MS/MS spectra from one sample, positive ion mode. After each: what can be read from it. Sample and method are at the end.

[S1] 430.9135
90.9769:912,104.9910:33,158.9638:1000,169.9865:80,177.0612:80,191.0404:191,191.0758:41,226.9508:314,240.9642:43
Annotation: Likely salt cluster ion: C6H6O12Na7+. Observed at 0.2 min.

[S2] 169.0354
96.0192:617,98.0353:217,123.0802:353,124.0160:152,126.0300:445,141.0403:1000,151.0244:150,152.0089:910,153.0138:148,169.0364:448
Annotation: Likely Uric acid, O=c1[nH]c(=O)c2[nH]c(O)nc2[nH]1 (C5H4N4O3, [M+H]+). Likely class: Imidazopyrimidines. Observed at 0.3 min.
Candidates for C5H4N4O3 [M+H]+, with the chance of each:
- Uric acid, O=c1[nH]c(=O)c2[nH]c(O)nc2[nH]1: 0.85
- 2,4-dihydro-1H-pyrazolo[4,3-d]pyrimidine-3,5,7-trione, O=c1[nH]c(=O)c2[nH][nH]c(=O)c2[nH]1: 0.04
- something else: 0.11

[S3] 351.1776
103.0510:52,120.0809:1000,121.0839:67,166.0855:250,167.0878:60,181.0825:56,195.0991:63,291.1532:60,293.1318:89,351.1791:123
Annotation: Small ions: 120.0809 C8H10N+. Commonly read as 120.0809 (phenylalanine immonium), though other structures fit. Observed at 0.5 min.

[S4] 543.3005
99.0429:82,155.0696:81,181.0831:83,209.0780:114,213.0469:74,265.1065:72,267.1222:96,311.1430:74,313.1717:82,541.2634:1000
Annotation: Tentative composition C24H47O13+. Another ion of the same compound would help confirm this. Some main peaks are unassigned, so the spectrum may be mixed. Observed at 3.7 min.

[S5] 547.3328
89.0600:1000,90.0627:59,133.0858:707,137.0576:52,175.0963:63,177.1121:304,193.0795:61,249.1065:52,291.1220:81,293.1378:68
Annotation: Likely dodecaethylene glycol, OCCOCCOCCOCCOCCOCCOCCOCCOCCOCCOCCOCCO (C24H50O13, [M+H]+). Likely class: Organooxygen compounds. Observed at 3.8 min.
Candidates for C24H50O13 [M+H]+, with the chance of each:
- dodecaethylene glycol, OCCOCCOCCOCCOCCOCCOCCOCCOCCOCCOCCOCCO: 0.79
- something else: 0.21

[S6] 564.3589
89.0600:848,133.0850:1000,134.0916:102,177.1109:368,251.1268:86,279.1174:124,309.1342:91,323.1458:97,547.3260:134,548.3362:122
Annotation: Likely dodecaethylene glycol, OCCOCCOCCOCCOCCOCCOCCOCCOCCOCCOCCOCCO (C24H50O13, [M+NH4]+). Likely class: Organooxygen compounds. Observed at 3.8 min.
Candidates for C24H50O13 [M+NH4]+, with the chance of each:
- dodecaethylene glycol, OCCOCCOCCOCCOCCOCCOCCOCCOCCOCCOCCOCCO: 0.77
- something else: 0.23

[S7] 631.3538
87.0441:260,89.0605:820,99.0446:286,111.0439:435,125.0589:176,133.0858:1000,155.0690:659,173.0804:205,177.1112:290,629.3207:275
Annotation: Tentative composition C28H55O15+. A better scan would help confirm this. Observed at 3.9 min.

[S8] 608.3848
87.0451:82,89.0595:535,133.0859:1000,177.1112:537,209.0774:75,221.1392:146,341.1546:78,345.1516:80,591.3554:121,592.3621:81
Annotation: Likely HO-PEG13-OH, OCCOCCOCCOCCOCCOCCOCCOCCOCCOCCOCCOCCOCCO (C26H54O14, [M+NH4]+). Observed at 3.9 min.
Candidates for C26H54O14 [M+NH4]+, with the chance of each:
- HO-PEG13-OH, OCCOCCOCCOCCOCCOCCOCCOCCOCCOCCOCCOCCOCCO: 0.82
- something else: 0.18

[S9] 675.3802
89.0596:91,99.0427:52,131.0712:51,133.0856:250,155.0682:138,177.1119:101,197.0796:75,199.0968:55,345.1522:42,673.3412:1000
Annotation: Tentative composition C30H59O16+. A better scan would help confirm this. Some main peaks are unassigned, so the spectrum may be mixed. Observed at 4.0 min.

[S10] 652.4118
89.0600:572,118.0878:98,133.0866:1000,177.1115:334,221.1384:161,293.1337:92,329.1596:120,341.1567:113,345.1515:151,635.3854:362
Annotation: Likely HO-PEG14-OH, OCCOCCOCCOCCOCCOCCOCCOCCOCCOCCOCCOCCOCCOCCO (C28H58O15, [M+NH4]+). Likely class: Organooxygen compounds. Observed at 4.0 min.
Candidates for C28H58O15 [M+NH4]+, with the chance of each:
- HO-PEG14-OH, OCCOCCOCCOCCOCCOCCOCCOCCOCCOCCOCCOCCOCCOCCO: 0.81
- something else: 0.19

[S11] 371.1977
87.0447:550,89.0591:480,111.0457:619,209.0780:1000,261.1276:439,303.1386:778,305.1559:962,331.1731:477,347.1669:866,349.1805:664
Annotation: Small ions: 89.0591 C4H9O2+. Commonly read as 89.0591 (polyethylene glycol unit), though other structures fit. Observed at 4.0 min.

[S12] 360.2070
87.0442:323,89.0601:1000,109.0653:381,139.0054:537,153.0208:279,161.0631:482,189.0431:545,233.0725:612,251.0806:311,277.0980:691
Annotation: Small ions: 109.0653 C7H9O+, 89.0601 C4H9O2+, 87.0442 C4H7O2+. Commonly read as 89.0601 (polyethylene glycol unit), though other structures fit. Observed at 4.1 min.

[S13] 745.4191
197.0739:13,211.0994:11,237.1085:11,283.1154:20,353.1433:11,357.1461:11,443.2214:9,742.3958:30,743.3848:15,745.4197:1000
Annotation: Tentative composition C32H66NaO17+. Another ion of the same compound would help confirm this. Observed at 4.1 min.

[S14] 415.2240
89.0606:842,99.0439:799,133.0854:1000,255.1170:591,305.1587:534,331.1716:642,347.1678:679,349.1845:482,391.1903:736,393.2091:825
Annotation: Small ions: 99.0439 C5H7O2+. Observed at 4.2 min.

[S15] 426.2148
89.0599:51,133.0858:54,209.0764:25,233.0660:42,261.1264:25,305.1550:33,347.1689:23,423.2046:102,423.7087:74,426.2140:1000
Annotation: Small ions: 133.0858 C6H13O3+, 89.0599 C4H9O2+. Commonly read as 133.0858 (polyethylene glycol unit), 89.0599 (polyethylene glycol unit), though other structures fit. Observed at 4.2 min.

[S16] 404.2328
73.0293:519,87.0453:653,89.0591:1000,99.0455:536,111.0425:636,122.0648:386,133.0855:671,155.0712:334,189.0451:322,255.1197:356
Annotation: Small ions: 133.0855 C6H13O3+, 89.0591 C4H9O2+. Commonly read as 133.0855 (polyethylene glycol unit), 89.0591 (polyethylene glycol unit), though other structures fit. Observed at 4.2 min.

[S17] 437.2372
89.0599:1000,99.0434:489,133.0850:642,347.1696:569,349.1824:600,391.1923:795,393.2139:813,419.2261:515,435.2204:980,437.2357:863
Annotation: Candidate ion formulas, none certain: C19H34N4NaO6+ (score 0.09, explains 71%). Neutral losses: H2O to 419.2261. Small ions: 89.0599 C4H9O2+. Commonly read as 89.0599 (polyethylene glycol unit), though other structures fit. Observed at 4.2 min.

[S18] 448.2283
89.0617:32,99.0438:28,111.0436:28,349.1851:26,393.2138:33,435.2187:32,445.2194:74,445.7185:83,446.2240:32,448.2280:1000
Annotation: Small ions: 99.0438 C5H7O2+. Observed at 4.2 min.

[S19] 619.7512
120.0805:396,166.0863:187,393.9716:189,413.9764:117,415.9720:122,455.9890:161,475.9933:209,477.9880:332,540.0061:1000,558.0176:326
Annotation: Reads as inorganic or metal-containing ion. Observed at 4.3 min.

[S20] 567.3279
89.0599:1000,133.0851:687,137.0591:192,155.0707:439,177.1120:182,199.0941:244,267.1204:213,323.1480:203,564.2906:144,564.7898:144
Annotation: Small ions: 155.0707 C8H11O3+, 89.0599 C4H9O2+. Commonly read as 89.0599 (polyethylene glycol unit), though other structures fit. Observed at 4.3 min.

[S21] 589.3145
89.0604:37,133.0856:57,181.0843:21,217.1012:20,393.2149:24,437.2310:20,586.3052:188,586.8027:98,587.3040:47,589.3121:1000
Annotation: Small ions: 133.0856 C6H13O3+. Commonly read as 133.0856 (polyethylene glycol unit), though other structures fit. Observed at 4.3 min.

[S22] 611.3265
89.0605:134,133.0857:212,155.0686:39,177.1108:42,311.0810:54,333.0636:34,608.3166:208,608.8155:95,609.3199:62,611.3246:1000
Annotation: Small ions: 133.0857 C6H13O3+. Commonly read as 133.0857 (polyethylene glycol unit), though other structures fit. Observed at 4.4 min.

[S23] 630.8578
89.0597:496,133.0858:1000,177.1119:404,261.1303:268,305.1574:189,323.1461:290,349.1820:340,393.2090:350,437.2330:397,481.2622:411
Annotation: Small ions: 133.0858 C6H13O3+, 89.0597 C4H9O2+. Commonly read as 133.0858 (polyethylene glycol unit), 89.0597 (polyethylene glycol unit), though other structures fit. Observed at 4.4 min.

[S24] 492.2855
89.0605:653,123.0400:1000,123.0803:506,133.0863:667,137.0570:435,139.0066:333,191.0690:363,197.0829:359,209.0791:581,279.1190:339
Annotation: Small ions: 133.0863 C6H13O3+. Commonly read as 133.0863 (polyethylene glycol unit), though other structures fit. Observed at 4.4 min.

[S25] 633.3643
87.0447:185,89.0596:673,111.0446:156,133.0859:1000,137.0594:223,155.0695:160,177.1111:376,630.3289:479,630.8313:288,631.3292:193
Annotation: Small ions: 133.0859 C6H13O3+, 111.0446 C6H7O2+, 89.0596 C4H9O2+. Commonly read as 133.0859 (polyethylene glycol unit), 89.0596 (polyethylene glycol unit), though other structures fit. Observed at 4.4 min.

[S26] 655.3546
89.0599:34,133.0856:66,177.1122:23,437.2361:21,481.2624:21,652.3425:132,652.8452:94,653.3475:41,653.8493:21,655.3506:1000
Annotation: Small ions: 133.0856 C6H13O3+, 89.0599 C4H9O2+. Commonly read as 133.0856 (polyethylene glycol unit), 89.0599 (polyethylene glycol unit), though other structures fit. Observed at 4.4 min.

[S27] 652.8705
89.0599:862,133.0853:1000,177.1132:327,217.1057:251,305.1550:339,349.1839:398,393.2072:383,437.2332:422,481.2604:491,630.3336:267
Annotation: Small ions: 89.0599 C4H9O2+. Commonly read as 89.0599 (polyethylene glycol unit), though other structures fit. Observed at 4.4 min.

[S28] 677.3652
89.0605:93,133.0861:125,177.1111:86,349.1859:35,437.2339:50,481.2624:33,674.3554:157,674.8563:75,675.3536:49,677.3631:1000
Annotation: Small ions: 133.0861 C6H13O3+. Commonly read as 133.0861 (polyethylene glycol unit), though other structures fit. Observed at 4.4 min.

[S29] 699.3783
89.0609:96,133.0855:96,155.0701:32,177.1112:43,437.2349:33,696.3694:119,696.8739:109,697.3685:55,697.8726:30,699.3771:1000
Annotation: Small ions: 155.0701 C8H11O3+, 133.0855 C6H13O3+. Commonly read as 133.0855 (polyethylene glycol unit), though other structures fit. Observed at 4.4 min.

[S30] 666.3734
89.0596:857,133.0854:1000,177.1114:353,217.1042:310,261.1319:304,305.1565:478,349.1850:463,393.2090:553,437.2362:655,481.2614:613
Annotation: Small ions: 89.0596 C4H9O2+. Commonly read as 89.0596 (polyethylene glycol unit), though other structures fit. Observed at 4.4 min.

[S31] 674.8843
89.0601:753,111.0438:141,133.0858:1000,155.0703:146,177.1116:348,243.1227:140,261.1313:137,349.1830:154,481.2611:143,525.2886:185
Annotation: Small ions: 155.0703 C8H11O3+, 133.0858 C6H13O3+, 111.0438 C6H7O2+, 89.0601 C4H9O2+. Commonly read as 133.0858 (polyethylene glycol unit), 89.0601 (polyethylene glycol unit), though other structures fit. Observed at 4.5 min.

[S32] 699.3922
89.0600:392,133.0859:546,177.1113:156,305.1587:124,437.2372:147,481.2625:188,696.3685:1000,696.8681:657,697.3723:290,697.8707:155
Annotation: Small ions: 133.0859 C6H13O3+, 89.0600 C4H9O2+. Commonly read as 133.0859 (polyethylene glycol unit), 89.0600 (polyethylene glycol unit), though other structures fit. Observed at 4.5 min.

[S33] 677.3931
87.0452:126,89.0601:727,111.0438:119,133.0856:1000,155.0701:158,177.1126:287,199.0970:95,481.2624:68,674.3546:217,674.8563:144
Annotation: Small ions: 155.0701 C8H11O3+, 133.0856 C6H13O3+, 111.0438 C6H7O2+, 89.0601 C4H9O2+. Commonly read as 133.0856 (polyethylene glycol unit), 89.0601 (polyethylene glycol unit), though other structures fit. Observed at 4.5 min.

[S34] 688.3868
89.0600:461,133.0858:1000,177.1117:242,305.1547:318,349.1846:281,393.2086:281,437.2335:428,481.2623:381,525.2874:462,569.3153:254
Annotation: Small ions: 133.0858 C6H13O3+, 89.0600 C4H9O2+. Commonly read as 133.0858 (polyethylene glycol unit), 89.0600 (polyethylene glycol unit), though other structures fit. Observed at 4.5 min.

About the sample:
Organism listed for the study: Homo sapiens
Mass spectrometer: maXis
Extract: ethanol
Method: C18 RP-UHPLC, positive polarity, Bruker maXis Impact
Project: CIAO C18-LC-MS/MS Positive Polarity
Accession: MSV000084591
